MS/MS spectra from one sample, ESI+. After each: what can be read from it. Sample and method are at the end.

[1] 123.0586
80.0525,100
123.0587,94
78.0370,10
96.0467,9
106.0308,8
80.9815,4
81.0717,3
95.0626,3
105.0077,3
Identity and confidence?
Precursor loses HNCO to 80.0525, CH3NO to 78.0370. tR 1.3 min.

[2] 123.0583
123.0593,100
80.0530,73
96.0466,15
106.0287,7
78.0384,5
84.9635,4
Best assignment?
Precursor loses HCN to 96.0466, HNCO to 80.0530. tR 1.4 min.

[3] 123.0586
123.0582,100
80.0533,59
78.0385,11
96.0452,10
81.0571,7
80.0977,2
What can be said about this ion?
Precursor loses HNCO to 80.0533. tR 1.4 min.

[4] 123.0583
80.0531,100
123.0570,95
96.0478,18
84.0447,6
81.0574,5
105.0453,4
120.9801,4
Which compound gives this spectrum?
Precursor loses HCN to 96.0478, HNCO to 80.0531. tR 1.4 min.

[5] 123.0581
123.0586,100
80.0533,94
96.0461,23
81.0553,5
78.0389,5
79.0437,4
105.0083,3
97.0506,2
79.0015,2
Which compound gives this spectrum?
Precursor loses HCN to 96.0461, HNCO to 80.0533. tR 1.4 min.

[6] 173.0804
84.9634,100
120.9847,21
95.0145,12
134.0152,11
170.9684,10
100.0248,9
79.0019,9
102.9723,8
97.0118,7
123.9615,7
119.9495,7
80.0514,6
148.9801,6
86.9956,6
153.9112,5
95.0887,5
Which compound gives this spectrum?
Ion formula probably C8H13O4+. This scan alone may not settle the call. Some main peaks are unassigned, so the spectrum may be mixed. tR 1.4 min.

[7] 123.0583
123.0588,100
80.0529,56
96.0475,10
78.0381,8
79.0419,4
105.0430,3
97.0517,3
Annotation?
Precursor loses HCN to 96.0475, HNCO to 80.0529. tR 1.4 min.

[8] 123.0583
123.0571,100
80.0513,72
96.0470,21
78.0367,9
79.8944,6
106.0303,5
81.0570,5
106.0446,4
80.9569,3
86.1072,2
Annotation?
Precursor loses HCN to 96.0470, HNCO to 80.0513, CH3NO to 78.0367. tR 1.4 min.

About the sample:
Species: Mus musculus
Mass spectrometer: maXis
Sample: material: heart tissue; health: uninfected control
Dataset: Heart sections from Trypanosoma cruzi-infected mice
